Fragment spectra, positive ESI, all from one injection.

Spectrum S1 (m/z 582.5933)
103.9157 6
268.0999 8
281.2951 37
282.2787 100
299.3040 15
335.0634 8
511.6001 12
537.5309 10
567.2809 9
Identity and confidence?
C36H76N3O2+; most likely C36H72N2O2 as [M+NH4]+. No structure assigned. It comes off at 5.0 min.
Fragment ions: 281.2951 = C18H37N2+ | 282.2787 = C18H36NO+
Possible structures for C36H72N2O2 [M+NH4]+ (probability): 0.37 N-[2-(hexadecanoylamino)ethyl]octadecanamide, CCCCCCCCCCCCCCCCCC(=O)NCCNC(=O)CCCCCCCCCCCCCCC | 0.63 not listed

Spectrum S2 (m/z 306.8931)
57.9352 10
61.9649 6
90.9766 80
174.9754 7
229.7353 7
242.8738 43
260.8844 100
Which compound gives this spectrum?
Likely inorganic or metal-containing ion. It comes off at 5.9 min.

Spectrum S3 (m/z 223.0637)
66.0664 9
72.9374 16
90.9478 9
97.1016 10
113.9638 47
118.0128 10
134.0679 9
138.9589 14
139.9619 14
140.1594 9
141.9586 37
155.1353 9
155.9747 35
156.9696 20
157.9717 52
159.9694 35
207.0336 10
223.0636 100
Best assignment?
Likely inorganic or metal-containing ion. It comes off at 2.7 min.

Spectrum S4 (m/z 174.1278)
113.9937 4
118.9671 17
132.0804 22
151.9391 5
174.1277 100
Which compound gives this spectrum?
C12H16N+; most likely C12H15N as [M+H]+. No structure assigned. It comes off at 3.1 min.

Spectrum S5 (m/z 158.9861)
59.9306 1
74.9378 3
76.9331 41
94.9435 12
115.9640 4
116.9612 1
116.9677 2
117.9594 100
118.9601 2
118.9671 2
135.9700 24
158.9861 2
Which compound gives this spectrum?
Likely inorganic or metal-containing ion. It comes off at 6.0 min.

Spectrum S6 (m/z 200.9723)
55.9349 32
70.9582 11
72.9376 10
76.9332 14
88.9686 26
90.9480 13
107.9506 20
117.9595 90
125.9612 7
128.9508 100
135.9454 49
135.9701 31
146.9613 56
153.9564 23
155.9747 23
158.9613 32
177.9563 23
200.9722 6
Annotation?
Likely inorganic or metal-containing ion. It comes off at 6.4 min.

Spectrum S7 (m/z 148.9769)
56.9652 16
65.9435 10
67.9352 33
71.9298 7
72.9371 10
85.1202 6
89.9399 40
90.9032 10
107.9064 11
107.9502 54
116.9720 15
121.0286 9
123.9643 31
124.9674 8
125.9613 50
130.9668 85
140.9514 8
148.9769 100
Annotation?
Likely inorganic or metal-containing ion. It comes off at 6.1 min.

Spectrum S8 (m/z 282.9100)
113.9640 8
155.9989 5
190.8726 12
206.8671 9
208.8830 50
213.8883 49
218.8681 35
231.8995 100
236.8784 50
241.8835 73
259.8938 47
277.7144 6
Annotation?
Likely inorganic or metal-containing ion. It comes off at 3.0 min.

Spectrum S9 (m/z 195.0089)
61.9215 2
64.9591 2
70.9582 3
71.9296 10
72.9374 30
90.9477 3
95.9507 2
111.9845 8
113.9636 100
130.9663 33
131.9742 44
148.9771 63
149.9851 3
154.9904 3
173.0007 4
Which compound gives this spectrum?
Likely inorganic or metal-containing ion. It comes off at 3.2 min.

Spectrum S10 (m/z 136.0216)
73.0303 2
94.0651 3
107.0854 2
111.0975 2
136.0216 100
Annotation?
Best ion formula, uncertain: C7H6NS+. It comes off at 5.7 min.

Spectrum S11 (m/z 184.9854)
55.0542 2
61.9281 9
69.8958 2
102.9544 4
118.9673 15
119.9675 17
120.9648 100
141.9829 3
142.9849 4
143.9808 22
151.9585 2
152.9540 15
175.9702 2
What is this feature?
Likely inorganic or metal-containing ion. It comes off at 3.5 min.

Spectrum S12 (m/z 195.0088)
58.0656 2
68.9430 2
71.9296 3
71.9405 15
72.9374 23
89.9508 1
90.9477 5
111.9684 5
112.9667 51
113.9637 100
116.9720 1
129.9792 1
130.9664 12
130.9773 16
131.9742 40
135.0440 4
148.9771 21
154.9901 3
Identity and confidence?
Likely inorganic or metal-containing ion. It comes off at 5.9 min.

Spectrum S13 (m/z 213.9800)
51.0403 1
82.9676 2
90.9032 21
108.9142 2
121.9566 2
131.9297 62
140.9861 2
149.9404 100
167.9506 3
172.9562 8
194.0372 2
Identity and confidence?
Likely inorganic or metal-containing ion. It comes off at 2.7 min.

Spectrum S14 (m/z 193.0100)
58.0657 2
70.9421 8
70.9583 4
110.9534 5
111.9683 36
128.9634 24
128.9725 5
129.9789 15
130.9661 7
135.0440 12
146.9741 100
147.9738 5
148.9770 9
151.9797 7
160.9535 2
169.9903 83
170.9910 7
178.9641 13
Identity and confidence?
Likely inorganic or metal-containing ion. It comes off at 6.0 min.

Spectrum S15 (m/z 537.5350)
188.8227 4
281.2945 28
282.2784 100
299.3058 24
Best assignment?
[M+H]+ of C34H68N2O2; a weak lead is N-[2-(hexadecanoylamino)ethyl]hexadecanamide, CCCCCCCCCCCCCCCC(=O)NCCNC(=O)CCCCCCCCCCCCCCC or something close to it. Class: Fatty Acyls. It comes off at 3.1 min.
Fragment ions: 281.2945 = C18H37N2+ | 282.2784 = C18H36NO+ | 299.3058 = C18H39N2O+
Possible structures for C34H68N2O2 [M+H]+ (probability): 0.42 N-[2-(hexadecanoylamino)ethyl]hexadecanamide, CCCCCCCCCCCCCCCC(=O)NCCNC(=O)CCCCCCCCCCCCCCC | 0.04 2-hexyl-N-[2-(2-hexyldecanoylamino)ethyl]decanamide, CCCCCCCCC(CCCCCC)C(=O)NCCNC(=O)C(CCCCCC)CCCCCCCC | 0.54 not listed

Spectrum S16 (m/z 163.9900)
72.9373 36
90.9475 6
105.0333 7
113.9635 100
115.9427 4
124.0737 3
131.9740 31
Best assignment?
Likely inorganic or metal-containing ion. It comes off at 3.1 min.

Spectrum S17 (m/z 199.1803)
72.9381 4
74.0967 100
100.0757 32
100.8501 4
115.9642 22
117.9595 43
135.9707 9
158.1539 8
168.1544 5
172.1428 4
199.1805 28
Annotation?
C11H23N2O+; most likely C11H22N2O as [M+H]+. No structure assigned. Class: Organic carbonic acids and derivatives. It comes off at 3.1 min.
Fragment ions: 74.0967 = C4H12N+ | 100.0757 = C5H10NO+ (loss of C6H13N) | 158.1539 = C9H20NO+ (loss of C2H3N) | 199.1805 = precursor
Possible structures for C11H22N2O [M+H]+ (probability): 0.30 3-cyclohexyl-1,1-diethylurea, CCN(CC)C(=O)NC1CCCCC1 | 0.70 not listed

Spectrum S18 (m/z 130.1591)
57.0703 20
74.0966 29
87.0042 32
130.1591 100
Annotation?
Composition C8H20N+; not identified further. Class: Organonitrogen compounds. It comes off at 5.1 min.
Fragment ions: 57.0703 = C4H9+ (loss of C4H11N) | 74.0966 = C4H12N+ (loss of C4H8) | 130.1591 = precursor

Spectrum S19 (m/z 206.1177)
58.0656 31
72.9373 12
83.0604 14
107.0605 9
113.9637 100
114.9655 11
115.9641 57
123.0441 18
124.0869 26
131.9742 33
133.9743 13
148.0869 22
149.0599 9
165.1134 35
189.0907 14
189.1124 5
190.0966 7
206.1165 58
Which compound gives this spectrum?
Composition C12H16NO2+; not identified further. This scan alone may not settle the call. Some main peaks are unassigned, so the spectrum may be mixed. It comes off at 5.8 min.

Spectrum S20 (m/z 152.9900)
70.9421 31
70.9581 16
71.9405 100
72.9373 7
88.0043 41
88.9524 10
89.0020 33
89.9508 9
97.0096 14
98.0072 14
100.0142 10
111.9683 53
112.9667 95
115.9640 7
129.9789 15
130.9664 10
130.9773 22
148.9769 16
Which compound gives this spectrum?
Likely inorganic or metal-containing ion. It comes off at 6.0 min.

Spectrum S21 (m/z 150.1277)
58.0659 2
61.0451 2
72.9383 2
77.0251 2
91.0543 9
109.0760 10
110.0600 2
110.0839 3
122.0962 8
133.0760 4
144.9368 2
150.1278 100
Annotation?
Composition C10H16N+; not identified further. It comes off at 5.7 min.

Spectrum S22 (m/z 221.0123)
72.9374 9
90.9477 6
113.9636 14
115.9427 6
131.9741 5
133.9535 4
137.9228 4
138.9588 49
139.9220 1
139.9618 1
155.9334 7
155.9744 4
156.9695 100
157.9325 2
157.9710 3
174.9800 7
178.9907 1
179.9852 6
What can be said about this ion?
Likely inorganic or metal-containing ion. It comes off at 6.0 min.

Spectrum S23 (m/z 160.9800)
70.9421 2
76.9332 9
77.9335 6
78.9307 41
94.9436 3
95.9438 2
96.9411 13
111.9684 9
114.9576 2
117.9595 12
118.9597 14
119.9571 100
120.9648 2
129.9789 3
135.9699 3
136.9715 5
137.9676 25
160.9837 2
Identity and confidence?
Likely inorganic or metal-containing ion. It comes off at 5.9 min.

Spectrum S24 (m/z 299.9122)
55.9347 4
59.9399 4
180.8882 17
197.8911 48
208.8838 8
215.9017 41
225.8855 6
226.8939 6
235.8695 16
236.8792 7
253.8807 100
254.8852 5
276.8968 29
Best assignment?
Likely inorganic or metal-containing ion. It comes off at 6.7 min.

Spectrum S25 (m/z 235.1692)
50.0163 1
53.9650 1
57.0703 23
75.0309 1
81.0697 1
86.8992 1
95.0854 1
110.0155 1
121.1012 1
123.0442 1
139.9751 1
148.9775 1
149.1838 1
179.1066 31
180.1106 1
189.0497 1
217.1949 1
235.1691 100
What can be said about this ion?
[M+H]+ of C15H22O2; a weak lead is 3,5-Ditert-butyl-4-hydroxybenzaldehyde, CC(C)(C)c1cc(C=O)cc(C(C)(C)C)c1O or something close to it. It comes off at 2.5 min.
Fragment ions: 57.0703 = C4H9+ | 179.1066 = C11H15O2+ (loss of C4H8) | 235.1691 = precursor
Possible structures for C15H22O2 [M+H]+ (probability): 0.44 3,5-Ditert-butyl-4-hydroxybenzaldehyde, CC(C)(C)c1cc(C=O)cc(C(C)(C)C)c1O | 0.06 3,5-Di-tert-butylsalicylaldehyde, CC(C)(C)c1cc(C=O)c(O)c(C(C)(C)C)c1 | 0.50 not listed

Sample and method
Instrument: Q Exactive
Run type: blank
Method: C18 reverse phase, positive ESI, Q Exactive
Title: ABX 3D Mouse Plates 17-21
